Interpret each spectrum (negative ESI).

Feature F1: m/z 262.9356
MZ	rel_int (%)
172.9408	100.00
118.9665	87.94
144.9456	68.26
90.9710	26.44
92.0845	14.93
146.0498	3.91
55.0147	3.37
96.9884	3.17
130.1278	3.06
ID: Likely inorganic or metal-containing ion. (p = 0.80). Elutes at 0.2 min. Energy setting: 40.

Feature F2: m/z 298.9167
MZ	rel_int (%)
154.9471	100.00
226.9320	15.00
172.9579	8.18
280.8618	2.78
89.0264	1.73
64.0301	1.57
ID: Likely inorganic or metal-containing ion. (p = 0.80). Elutes at 0.2 min. Energy setting: 40.

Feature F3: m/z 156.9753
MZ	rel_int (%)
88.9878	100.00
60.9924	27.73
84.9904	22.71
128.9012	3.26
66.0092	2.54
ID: Probably not a sample metabolite as such: magnesium adduct ion, MgC5H2O3Na-. (p = 0.51). Elutes at 0.2 min. Energy setting: 40.

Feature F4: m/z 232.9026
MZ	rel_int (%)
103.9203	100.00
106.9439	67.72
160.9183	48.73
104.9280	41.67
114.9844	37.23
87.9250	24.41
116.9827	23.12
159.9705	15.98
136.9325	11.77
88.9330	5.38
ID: Likely inorganic or metal-containing ion. (p = 0.80). Elutes at 0.2 min. Energy setting: 40.

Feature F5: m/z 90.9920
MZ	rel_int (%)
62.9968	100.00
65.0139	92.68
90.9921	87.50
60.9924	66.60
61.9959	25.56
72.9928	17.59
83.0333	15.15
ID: Losses from the precursor: CO to 62.9968. The spectrum may be mixed. Elutes at 0.2 min. Energy setting: 40.

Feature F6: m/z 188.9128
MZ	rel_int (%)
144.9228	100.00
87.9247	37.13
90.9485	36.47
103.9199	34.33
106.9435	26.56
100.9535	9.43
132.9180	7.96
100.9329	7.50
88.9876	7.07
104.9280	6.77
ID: Likely inorganic or metal-containing ion. (p = 0.80). Elutes at 0.2 min. Energy setting: 40.

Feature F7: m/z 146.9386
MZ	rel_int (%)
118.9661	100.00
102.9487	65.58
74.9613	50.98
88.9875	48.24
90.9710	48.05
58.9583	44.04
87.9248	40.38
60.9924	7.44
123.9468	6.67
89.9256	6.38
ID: Likely inorganic or metal-containing ion. (p = 0.80) The spectrum may be mixed. Elutes at 0.3 min. Energy setting: 40.

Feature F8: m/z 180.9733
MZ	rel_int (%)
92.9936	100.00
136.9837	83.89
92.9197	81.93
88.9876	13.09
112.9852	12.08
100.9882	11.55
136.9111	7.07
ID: Likely inorganic or metal-containing ion. (p = 0.80). Elutes at 0.3 min. Energy setting: 40.

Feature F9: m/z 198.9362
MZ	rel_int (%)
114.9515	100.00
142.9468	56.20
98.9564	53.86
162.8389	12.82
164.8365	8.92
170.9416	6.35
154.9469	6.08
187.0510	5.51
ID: Likely inorganic or metal-containing ion. (p = 0.80). Elutes at 0.3 min. Energy setting: 40.

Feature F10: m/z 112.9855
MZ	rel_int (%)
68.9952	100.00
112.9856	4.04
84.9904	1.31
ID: [M-H]- of C2HF3O2, probably Trifluoroacetic acid, O=C(O)C(F)(F)F. Likely class: Carboxylic acids and derivatives. (p = 0.81). Elutes at 0.3 min. Energy setting: 40.
Peak formulas, by exact mass: 68.9952 CF3- | 112.9856 C2F3O2- (precursor)
Chance of each structure for C2HF3O2 [M-H]-: Trifluoroacetic acid, O=C(O)C(F)(F)F: 0.81 | not listed: 0.19

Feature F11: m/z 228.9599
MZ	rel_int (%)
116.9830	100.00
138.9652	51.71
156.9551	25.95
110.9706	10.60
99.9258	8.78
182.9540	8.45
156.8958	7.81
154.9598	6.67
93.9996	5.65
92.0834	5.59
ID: Likely inorganic or metal-containing ion. (p = 0.80). Elutes at 0.4 min. Energy setting: 40.

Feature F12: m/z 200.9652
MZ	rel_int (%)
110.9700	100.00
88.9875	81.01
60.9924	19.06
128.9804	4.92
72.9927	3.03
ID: Likely inorganic or metal-containing ion. (p = 0.80). Elutes at 0.4 min. Energy setting: 40.

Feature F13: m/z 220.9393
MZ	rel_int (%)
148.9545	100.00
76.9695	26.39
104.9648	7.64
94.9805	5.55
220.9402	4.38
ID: Likely inorganic or metal-containing ion. (p = 0.80). Elutes at 0.4 min. Energy setting: 40.

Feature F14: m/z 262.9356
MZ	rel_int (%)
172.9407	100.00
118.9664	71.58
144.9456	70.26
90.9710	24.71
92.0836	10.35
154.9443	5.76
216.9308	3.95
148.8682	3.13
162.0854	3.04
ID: Likely inorganic or metal-containing ion. (p = 0.80). Elutes at 0.4 min. Energy setting: 40.

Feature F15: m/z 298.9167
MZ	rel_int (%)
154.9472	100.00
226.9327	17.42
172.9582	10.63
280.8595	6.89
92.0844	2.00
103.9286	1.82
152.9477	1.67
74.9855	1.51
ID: Likely inorganic or metal-containing ion. (p = 0.80). Elutes at 0.4 min. Energy setting: 40.

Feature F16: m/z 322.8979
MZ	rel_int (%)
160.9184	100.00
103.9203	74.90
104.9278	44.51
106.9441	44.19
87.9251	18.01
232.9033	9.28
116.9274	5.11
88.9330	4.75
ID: Likely inorganic or metal-containing ion. (p = 0.80). Elutes at 0.4 min. Energy setting: 40.

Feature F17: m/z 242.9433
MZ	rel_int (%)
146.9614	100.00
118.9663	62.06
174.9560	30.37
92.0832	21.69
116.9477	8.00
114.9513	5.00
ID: Likely inorganic or metal-containing ion. (p = 0.80). Elutes at 0.4 min. Energy setting: 40.

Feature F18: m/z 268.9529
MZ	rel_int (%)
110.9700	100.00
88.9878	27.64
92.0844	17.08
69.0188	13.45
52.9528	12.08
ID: Likely inorganic or metal-containing ion. (p = 0.80). Elutes at 0.4 min. Energy setting: 40.

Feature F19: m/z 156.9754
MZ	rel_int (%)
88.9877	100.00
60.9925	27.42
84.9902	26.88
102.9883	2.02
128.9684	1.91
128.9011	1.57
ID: Probably not a sample metabolite as such: magnesium adduct ion, MgC5H2O3Na-. (p = 0.51). Elutes at 0.4 min. Energy setting: 40.

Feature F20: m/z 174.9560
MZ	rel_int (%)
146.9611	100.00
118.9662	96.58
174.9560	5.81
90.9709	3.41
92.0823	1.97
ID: Probably not a sample metabolite as such: calcium adduct ion, CaC3H3O6-. (p = 0.89). Elutes at 0.4 min. Energy setting: 40.

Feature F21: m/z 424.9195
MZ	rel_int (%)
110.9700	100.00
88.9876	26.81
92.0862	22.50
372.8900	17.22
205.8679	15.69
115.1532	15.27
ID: Likely inorganic or metal-containing ion. (p = 0.80). Elutes at 0.4 min. Energy setting: 40.

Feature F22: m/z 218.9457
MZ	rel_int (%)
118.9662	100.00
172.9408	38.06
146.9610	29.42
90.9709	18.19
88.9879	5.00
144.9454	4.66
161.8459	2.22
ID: Likely inorganic or metal-containing ion. (p = 0.80). Elutes at 0.4 min. Energy setting: 40.

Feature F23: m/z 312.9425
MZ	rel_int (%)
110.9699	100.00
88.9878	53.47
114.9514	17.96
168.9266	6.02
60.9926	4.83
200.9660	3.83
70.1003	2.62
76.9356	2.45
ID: Likely inorganic or metal-containing ion. (p = 0.80). Elutes at 0.4 min. Energy setting: 40.

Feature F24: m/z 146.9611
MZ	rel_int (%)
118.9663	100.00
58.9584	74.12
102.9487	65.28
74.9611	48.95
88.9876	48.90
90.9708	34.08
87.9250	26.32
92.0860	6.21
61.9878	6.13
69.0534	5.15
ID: Likely inorganic or metal-containing ion. (p = 0.80) The spectrum may be mixed. Elutes at 0.4 min. Energy setting: 40.

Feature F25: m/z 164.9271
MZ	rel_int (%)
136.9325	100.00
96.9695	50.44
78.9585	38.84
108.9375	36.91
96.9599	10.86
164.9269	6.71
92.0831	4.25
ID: Likely inorganic or metal-containing ion. (p = 0.80). Elutes at 0.4 min. Energy setting: 40.

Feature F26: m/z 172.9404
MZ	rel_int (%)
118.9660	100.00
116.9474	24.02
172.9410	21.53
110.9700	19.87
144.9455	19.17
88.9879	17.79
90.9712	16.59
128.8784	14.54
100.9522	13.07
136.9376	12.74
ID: Likely inorganic or metal-containing ion. (p = 0.80). Elutes at 0.4 min. Energy setting: 40.

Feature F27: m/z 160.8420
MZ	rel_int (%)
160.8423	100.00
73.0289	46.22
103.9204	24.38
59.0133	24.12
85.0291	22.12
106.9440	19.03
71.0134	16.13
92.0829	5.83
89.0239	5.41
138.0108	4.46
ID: Likely inorganic or metal-containing ion. This scan alone may not settle the call. (p = 0.78). Elutes at 0.4 min. Energy setting: 40.

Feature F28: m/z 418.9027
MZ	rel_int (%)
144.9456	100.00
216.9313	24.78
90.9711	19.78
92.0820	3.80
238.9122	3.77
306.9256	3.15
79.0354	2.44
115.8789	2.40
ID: Likely inorganic or metal-containing ion. (p = 0.80). Elutes at 0.5 min. Energy setting: 40.

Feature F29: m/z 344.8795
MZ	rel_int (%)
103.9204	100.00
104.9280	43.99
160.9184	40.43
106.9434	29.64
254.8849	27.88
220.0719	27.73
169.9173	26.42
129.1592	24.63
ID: Likely inorganic or metal-containing ion. (p = 0.80). Elutes at 0.5 min. Energy setting: 40.

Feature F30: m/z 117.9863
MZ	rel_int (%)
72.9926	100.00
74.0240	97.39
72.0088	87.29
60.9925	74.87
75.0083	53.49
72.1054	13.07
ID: The ion is C3HO5-. The selected precursor is its M+1 isotope peak. The spectrum may be mixed. Elutes at 0.5 min. Energy setting: 40.

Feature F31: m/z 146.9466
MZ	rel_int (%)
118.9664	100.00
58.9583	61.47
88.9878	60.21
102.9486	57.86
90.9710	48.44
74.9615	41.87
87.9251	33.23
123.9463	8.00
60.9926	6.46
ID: Likely inorganic or metal-containing ion. (p = 0.80) The spectrum may be mixed. Elutes at 0.5 min. Energy setting: 40.

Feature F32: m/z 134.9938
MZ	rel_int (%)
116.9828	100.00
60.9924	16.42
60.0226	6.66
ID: Ion formula probably C3H3O6-. Another ion of the same compound would help confirm this. (p = 0.75). Elutes at 0.5 min. Energy setting: 40.
Peak formulas, by exact mass: 60.9924 CHO3- | 116.9828 C3HO5-

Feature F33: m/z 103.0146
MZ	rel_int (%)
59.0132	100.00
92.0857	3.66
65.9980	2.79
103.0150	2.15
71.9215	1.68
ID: Ion formula probably C2H3N2O3-. Another ion of the same compound would help confirm this. The spectrum may be mixed. Elutes at 0.5 min. Energy setting: 40.

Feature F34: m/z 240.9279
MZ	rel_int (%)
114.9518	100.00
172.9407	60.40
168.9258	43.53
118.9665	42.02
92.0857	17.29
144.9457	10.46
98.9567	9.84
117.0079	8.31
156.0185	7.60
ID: Likely inorganic or metal-containing ion. (p = 0.80). Elutes at 0.5 min. Energy setting: 40.

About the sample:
Organism or sample type: Canis lupus familiaris
MS platform: Thermo Q Exactive Orbitrap
Material: serum
Sample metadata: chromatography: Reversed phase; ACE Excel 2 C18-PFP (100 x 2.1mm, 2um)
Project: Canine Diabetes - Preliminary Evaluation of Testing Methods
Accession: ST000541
